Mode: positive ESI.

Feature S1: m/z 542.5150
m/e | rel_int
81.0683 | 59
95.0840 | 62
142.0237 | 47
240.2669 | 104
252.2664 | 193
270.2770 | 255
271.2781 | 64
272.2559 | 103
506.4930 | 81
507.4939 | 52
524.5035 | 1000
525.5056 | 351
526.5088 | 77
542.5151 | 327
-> Tentatively the lipid Cer 33:0;O3 (C33H67NO4, [M+H]+). This scan alone may not settle the call. (p = 0.69). Eluted at 8.4 min.
Peak assignments: m/z 240.2669 C16H34N+; m/z 506.4930 C33H64NO2+ loss of 2 H2O; m/z 524.5035 C33H66NO3+ loss of H2O; m/z 542.5151 C33H68NO4+ precursor

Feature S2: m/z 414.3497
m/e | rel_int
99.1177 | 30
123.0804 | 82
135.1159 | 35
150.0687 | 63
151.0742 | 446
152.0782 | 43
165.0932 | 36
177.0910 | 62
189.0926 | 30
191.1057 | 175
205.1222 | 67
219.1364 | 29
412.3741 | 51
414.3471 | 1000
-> Small ions: 135.1159 C10H15+, 123.0804 C8H11O+. Eluted at 8.4 min.

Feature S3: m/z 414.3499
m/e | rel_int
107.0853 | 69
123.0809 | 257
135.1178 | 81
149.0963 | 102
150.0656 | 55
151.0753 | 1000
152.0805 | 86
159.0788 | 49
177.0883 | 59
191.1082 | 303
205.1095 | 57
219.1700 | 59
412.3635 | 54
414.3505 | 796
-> Small ions: 151.0753 C9H11O2+, 149.0963 C10H13O+, 107.0853 C8H11+. Eluted at 8.4 min.

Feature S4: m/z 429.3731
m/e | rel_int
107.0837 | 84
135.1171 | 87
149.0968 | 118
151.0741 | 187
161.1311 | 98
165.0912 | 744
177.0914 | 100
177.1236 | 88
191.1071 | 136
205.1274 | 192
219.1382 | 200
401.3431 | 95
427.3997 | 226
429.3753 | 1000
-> Small ions: 165.0912 C10H13O2+, 135.1171 C10H15+. Eluted at 8.4 min.

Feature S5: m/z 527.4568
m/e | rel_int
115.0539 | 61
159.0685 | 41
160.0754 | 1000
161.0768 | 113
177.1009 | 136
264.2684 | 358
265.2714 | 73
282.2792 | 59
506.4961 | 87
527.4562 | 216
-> Tentatively N-lignoceroyl-5-hydroxytryptamide, CCCCCCCCCCCCCCCCCCCCCCCC(=O)NCCc1c[nH]c2ccc(O)cc12 or a related isomer (C34H58N2O2, [M+H]+). (p = 0.56). Eluted at 8.4 min.
Structure candidates for C34H58N2O2 [M+H]+, most likely first: N-lignoceroyl-5-hydroxytryptamide, CCCCCCCCCCCCCCCCCCCCCCCC(=O)NCCc1c[nH]c2ccc(O)cc12: 56%; something else: 44%
Peak assignments: m/z 115.0539 C9H7+; m/z 160.0754 C10H10NO+; m/z 177.1009 C10H13N2O+; m/z 264.2684 C18H34N+; m/z 282.2792 C18H36NO+; m/z 527.4562 C34H59N2O2+ precursor

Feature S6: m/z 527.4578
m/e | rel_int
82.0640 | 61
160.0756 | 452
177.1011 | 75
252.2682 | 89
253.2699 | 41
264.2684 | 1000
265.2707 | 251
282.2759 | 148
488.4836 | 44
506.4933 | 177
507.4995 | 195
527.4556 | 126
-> Tentatively N-lignoceroyl-5-hydroxytryptamide, CCCCCCCCCCCCCCCCCCCCCCCC(=O)NCCc1c[nH]c2ccc(O)cc12 or a related isomer (C34H58N2O2, [M+H]+). This scan alone may not settle the call. (p = 0.64). Eluted at 8.4 min.
Structure candidates for C34H58N2O2 [M+H]+, most likely first: N-lignoceroyl-5-hydroxytryptamide, CCCCCCCCCCCCCCCCCCCCCCCC(=O)NCCc1c[nH]c2ccc(O)cc12: 64%; something else: 36%
Peak assignments: m/z 82.0640 C5H8N+; m/z 160.0756 C10H10NO+; m/z 177.1011 C10H13N2O+; m/z 252.2682 C17H34N+; m/z 264.2684 C18H34N+; m/z 527.4556 C34H59N2O2+ precursor

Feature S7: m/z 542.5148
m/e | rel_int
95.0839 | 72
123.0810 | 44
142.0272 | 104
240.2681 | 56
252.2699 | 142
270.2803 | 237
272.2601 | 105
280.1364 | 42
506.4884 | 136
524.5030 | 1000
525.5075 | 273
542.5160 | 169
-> Tentatively the lipid Cer 33:0;O3 (C33H67NO4, [M+H]+). This scan alone may not settle the call. (p = 0.69). Eluted at 8.4 min.
Peak assignments: m/z 123.0810 C8H11O+; m/z 240.2681 C16H34N+; m/z 524.5030 C33H66NO3+ loss of H2O; m/z 542.5160 C33H68NO4+ precursor

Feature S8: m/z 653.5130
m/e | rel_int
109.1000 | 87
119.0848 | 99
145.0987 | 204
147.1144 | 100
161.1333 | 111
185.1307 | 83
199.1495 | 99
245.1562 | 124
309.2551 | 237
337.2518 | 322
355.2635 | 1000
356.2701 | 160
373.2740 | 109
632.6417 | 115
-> Ion C42H69O5+, likely [M+H]+ of C42H68O5; structure open. This scan alone may not settle the call. (p = 0.82). Eluted at 8.4 min.
Structure candidates for C42H68O5 [M+H]+, most likely first: CCCCCC=CCC=CCCCCCCCC(=O)OC1CCC2(C)C(CCC3C2CC(=O)C2(C)C(C(C)CCC(=O)O)CCC32)C1 (in silico): 15%; something else: 85%
Peak assignments: m/z 109.1000 C8H13+; m/z 119.0848 C9H11+; m/z 337.2518 C24H33O+; m/z 355.2635 C24H35O2+; m/z 356.2701 C24H36O2+•; m/z 373.2740 C24H37O3+

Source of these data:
Source: Homo sapiens
MS platform: maXis
Sample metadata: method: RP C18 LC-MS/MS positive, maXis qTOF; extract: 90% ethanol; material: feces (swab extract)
Title: AMG 500 antibiotics 09222016
Repository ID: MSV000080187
